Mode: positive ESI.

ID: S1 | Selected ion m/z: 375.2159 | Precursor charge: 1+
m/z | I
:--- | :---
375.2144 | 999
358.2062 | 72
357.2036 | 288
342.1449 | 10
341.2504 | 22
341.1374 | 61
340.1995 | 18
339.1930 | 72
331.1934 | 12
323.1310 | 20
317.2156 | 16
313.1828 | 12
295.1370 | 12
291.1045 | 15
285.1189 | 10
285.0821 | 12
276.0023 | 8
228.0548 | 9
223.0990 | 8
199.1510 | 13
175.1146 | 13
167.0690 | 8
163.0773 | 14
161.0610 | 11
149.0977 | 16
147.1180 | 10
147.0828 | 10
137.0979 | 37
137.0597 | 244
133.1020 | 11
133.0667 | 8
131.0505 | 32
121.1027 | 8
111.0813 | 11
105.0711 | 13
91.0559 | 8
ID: Composition C20H32NaO5+; not identified further. A better scan would help confirm this. (p = 0.95). RT = 3.6 min.
Fragment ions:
105.0711: C8H9+
137.0597: C8H9O2+
357.2036: C20H30NaO4+ (loss of H2O)
375.2144: precursor
Chance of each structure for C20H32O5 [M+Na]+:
Thromboxane A2, CCCCCC(O)C=CC1OC2CC(O2)C1CC=CCCCC(=O)O: 0.08
15-keto Prostaglandin E1, CCCCCC(=O)C=CC1C(O)CC(=O)C1CCCCCCC(=O)O: 0.05
15-keto-PGF2alpha (LMFA03010026), CCCCCC(=O)C=CC1C(O)CC(O)C1CC=CCCCC(=O)O: 0.04
none of these: 0.83

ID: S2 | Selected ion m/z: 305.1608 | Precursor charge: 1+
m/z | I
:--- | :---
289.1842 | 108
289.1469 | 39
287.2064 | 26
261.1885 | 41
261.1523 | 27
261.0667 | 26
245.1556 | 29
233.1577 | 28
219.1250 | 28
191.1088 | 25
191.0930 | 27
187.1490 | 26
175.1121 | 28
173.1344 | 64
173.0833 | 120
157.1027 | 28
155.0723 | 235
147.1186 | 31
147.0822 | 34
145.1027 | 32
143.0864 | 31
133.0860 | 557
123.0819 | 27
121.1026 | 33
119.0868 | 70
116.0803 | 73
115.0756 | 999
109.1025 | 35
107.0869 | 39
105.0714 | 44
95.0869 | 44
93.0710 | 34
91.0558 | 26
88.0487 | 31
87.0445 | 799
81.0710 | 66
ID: [M+H]+ of C14H24O7; best candidate, uncertain: CCOC(=O)CC(C)OC(=O)CC(C)OC(=O)CC(C)O. A better scan would help confirm this. (p = 0.50). RT = 3.6 min.
Fragment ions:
81.0710: C6H9+
87.0445: C4H7O2+
115.0756: C6H11O2+
119.0868: C9H11+
133.0860: C6H13O3+
Chance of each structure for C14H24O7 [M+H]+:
CCOC(=O)CC(C)OC(=O)CC(C)OC(=O)CC(C)O: 0.50
none of these: 0.50

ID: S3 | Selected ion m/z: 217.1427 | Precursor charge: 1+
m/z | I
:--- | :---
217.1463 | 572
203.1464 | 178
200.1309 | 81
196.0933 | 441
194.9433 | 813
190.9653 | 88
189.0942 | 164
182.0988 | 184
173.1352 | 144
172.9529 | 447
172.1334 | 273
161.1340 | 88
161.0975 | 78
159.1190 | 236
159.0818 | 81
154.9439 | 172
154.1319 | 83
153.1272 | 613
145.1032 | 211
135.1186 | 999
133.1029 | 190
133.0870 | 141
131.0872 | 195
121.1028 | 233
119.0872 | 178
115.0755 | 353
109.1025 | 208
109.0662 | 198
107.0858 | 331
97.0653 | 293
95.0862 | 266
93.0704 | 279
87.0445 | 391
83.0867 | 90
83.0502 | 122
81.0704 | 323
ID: Composition C11H21O4+; not identified further. A better scan would help confirm this. RT = 3.6 min

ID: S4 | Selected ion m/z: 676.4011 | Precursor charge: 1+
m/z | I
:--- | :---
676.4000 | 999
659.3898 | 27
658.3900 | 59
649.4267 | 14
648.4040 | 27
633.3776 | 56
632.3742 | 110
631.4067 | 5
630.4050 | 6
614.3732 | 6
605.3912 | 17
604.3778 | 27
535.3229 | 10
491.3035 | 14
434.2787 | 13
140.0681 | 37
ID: Best ion formula, uncertain: C31H55N7NaO8+. (p = 0.83). RT = 3.6 min.
Fragment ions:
604.3778: C28H51N7NaO6+ (loss of C3H4O2)
605.3912: C30H54N4NaO7+ (loss of CHN3O)
648.4040: C30H55N7NaO7+ (loss of CO)
658.3900: C31H53N7NaO7+ (loss of H2O)
676.4000: precursor

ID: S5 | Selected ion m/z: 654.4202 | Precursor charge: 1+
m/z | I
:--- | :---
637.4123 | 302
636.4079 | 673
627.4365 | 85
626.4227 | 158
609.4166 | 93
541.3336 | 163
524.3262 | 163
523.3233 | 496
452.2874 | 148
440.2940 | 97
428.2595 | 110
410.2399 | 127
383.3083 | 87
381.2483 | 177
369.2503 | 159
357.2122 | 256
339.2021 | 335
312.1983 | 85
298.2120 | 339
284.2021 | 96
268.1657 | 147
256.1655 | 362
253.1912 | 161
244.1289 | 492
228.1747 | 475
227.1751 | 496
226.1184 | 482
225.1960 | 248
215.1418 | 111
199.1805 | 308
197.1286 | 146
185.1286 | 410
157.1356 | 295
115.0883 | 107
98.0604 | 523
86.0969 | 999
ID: Best ion formula, uncertain: C31H56N7O8+. (p = 0.53). RT = 3.6 min.
Fragment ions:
86.0969: C5H12N+
98.0604: C5H8NO+
185.1286: C9H17N2O2+
197.1286: C10H17N2O2+
199.1805: C11H23N2O+
215.1418: C13H17N3+•
225.1960: C13H25N2O+
226.1184: C10H16N3O3+
227.1751: C12H23N2O2+
228.1747: C16H22N+
244.1289: C10H18N3O4+
253.1912: C14H25N2O2+
256.1655: C12H22N3O3+
268.1657: C13H22N3O3+
284.2021: C19H26NO+
298.2120: C15H28N3O3+
383.3083: C25H39N2O+
410.2399: C19H32N5O5+
452.2874: C22H38N5O5+
523.3233: C25H43N6O6+
541.3336: C25H45N6O7+
626.4227: C30H56N7O7+ (loss of CO)
636.4079: C31H54N7O7+ (loss of H2O)

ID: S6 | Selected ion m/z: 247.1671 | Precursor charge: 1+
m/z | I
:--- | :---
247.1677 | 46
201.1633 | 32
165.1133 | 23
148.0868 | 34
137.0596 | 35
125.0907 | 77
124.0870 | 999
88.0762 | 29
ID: Best ion formula, uncertain: C12H19N6+. (p = 0.74). RT = 3.7 min.
Fragment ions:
124.0870: C6H10N3+
247.1677: precursor

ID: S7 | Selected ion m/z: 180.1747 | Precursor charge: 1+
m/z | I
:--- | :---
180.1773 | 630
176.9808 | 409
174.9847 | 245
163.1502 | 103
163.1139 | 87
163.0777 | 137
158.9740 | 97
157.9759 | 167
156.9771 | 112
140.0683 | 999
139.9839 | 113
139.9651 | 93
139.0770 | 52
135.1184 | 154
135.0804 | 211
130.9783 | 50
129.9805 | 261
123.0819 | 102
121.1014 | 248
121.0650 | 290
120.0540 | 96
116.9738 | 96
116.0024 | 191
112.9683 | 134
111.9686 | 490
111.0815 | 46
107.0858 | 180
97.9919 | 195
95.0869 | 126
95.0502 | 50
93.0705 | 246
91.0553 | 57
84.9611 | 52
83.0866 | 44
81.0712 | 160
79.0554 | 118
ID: Low-mass fragments fit 107.0858 C8H11+, 93.0705 C7H9+, 79.0554 C6H7+. RT = 3.7 min

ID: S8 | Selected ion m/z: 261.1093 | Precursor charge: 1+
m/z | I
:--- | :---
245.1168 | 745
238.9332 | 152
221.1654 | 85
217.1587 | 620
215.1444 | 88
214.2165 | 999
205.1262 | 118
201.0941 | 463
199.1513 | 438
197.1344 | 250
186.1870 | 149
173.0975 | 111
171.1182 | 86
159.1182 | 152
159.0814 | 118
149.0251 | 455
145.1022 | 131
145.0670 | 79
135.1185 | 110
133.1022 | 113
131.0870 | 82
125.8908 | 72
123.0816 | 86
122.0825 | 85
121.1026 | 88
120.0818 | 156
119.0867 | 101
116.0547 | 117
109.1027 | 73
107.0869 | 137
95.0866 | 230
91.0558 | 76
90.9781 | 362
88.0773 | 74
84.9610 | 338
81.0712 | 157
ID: Low-mass fragments fit 145.1022 C11H13+, 133.1022 C10H13+, 123.0816 C8H11O+, 119.0867 C9H11+, 95.0866 C7H11+. RT = 3.8 min

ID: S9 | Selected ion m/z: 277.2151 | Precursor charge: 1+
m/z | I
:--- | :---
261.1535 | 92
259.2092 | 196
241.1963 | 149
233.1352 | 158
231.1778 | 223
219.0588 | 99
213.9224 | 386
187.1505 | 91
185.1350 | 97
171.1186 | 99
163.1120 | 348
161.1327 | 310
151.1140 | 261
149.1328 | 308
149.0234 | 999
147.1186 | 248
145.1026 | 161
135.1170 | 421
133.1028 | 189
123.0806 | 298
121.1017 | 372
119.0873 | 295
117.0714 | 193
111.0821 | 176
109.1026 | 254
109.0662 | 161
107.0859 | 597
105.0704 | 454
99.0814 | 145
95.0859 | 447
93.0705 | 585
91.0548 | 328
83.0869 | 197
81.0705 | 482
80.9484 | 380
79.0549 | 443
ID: Low-mass fragments fit 161.1327 C12H17+, 149.1328 C11H17+, 135.1170 C10H15+, 107.0859 C8H11+, 105.0704 C8H9+, 99.0814 C6H11O+, 95.0859 C7H11+, 93.0705 C7H9+, 91.0548 C7H7+, 81.0705 C6H9+, 79.0549 C6H7+. Possible markers: 91.0548 (benzyl or tropylium). RT = 3.8 min

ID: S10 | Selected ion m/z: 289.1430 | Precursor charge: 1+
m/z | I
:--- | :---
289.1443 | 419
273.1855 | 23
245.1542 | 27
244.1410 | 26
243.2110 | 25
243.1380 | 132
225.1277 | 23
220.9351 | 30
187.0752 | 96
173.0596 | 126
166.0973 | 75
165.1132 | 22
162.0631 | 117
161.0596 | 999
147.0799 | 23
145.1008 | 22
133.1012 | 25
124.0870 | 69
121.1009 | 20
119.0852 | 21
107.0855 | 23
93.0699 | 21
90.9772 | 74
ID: [M+H]+ of C17H20O4; best candidate, uncertain: CC1(C(=O)O)CCCC2(C)c3ccc(O)cc3C(=O)CC12. Class: Prenol lipids. (p = 0.64). RT = 3.8 min.
Fragment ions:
161.0596: C10H9O2+
173.0596: C11H9O2+
187.0752: C12H11O2+
243.1380: C16H19O2+ (loss of CH2O2)
289.1443: precursor
Chance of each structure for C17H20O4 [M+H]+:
CC1(C(=O)O)CCCC2(C)c3ccc(O)cc3C(=O)CC12: 0.64
CC1(C(=O)O)CCCC2(C)c3cc(O)ccc3C(=O)CC12 (in silico): 0.03
none of these: 0.33

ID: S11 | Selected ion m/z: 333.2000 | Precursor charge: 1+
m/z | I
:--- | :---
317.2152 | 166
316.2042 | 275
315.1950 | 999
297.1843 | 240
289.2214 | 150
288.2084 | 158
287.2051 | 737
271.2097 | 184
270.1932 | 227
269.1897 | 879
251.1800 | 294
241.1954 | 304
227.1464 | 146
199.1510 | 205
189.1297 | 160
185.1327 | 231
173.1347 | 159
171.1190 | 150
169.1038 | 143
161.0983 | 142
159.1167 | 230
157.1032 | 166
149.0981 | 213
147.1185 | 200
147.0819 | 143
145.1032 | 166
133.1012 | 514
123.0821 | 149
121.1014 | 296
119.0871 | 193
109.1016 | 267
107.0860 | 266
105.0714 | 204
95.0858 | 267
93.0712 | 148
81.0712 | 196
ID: Low-mass fragments fit 159.1167 C12H15+, 133.1012 C10H13+, 109.1016 C8H13+, 107.0860 C8H11+, 95.0858 C7H11+. RT = 3.8 min

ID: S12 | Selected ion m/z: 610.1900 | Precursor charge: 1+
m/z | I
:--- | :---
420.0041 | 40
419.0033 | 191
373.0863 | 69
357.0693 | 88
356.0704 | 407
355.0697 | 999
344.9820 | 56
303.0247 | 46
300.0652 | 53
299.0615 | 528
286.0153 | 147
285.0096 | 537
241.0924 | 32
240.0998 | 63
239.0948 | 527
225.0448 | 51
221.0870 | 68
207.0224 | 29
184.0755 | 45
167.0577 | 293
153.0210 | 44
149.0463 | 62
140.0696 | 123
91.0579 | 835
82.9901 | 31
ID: Reads as siloxane background ion. (p = 0.95). RT = 3.8 min

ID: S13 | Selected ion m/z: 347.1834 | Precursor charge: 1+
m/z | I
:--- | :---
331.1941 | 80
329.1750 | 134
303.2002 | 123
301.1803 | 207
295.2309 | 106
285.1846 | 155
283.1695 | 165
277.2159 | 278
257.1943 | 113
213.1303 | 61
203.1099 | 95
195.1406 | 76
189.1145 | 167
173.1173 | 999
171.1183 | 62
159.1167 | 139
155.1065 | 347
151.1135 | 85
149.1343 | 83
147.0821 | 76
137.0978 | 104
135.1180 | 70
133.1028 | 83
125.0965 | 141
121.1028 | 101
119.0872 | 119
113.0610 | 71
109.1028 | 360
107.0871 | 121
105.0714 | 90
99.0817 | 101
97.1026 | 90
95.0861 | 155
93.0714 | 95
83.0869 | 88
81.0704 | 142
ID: Losses from the precursor: H2O to 329.1750. Low-mass fragments fit 159.1167 C12H15+, 135.1180 C10H15+, 95.0861 C7H11+, 81.0704 C6H9+. RT = 3.8 min

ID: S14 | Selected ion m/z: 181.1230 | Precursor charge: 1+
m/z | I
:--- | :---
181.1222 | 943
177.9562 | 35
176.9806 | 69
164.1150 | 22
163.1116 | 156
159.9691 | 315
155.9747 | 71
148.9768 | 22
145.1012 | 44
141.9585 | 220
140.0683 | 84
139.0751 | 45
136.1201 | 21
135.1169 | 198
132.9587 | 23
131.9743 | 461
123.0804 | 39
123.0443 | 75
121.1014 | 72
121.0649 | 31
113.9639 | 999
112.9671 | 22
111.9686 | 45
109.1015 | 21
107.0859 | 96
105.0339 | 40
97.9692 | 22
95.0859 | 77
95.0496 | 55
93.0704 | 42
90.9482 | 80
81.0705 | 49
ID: Composition C11H17O2+; not identified further. A better scan would help confirm this. Much of the strong signal is not assigned to this ion. RT = 3.8 min

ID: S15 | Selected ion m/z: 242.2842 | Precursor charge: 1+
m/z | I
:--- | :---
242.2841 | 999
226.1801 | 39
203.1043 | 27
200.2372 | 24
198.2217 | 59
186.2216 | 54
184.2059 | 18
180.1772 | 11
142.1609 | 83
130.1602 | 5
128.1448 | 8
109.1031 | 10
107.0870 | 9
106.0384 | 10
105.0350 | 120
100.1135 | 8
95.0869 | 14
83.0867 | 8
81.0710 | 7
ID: Composition C16H36N+; not identified further. RT = 3.9 min

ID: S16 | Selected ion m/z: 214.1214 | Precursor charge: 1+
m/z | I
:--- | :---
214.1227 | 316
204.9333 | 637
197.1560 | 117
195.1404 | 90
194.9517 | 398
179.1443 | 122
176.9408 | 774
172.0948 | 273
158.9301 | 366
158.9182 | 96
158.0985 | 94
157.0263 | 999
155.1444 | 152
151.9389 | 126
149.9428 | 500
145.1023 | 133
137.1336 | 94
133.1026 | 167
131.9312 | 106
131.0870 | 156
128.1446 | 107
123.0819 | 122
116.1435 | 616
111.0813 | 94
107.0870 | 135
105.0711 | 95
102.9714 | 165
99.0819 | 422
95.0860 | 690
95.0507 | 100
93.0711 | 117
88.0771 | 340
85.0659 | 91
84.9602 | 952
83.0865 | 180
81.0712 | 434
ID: Best ion formula, uncertain: C12H17NNaO+. Another ion of the same compound would help confirm this. Much of the strong signal is not assigned to this ion. RT = 3.9 min

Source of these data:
Species named by the depositors: Homo sapiens
MS platform: Q Exactive
Preparation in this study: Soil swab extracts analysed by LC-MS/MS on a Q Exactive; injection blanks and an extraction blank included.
Time: 2 days since placement
Material: soil beneath corpse left hip
Health: pre rupture
Treatment: corpse decomposition
Setting: pine forest
Dataset: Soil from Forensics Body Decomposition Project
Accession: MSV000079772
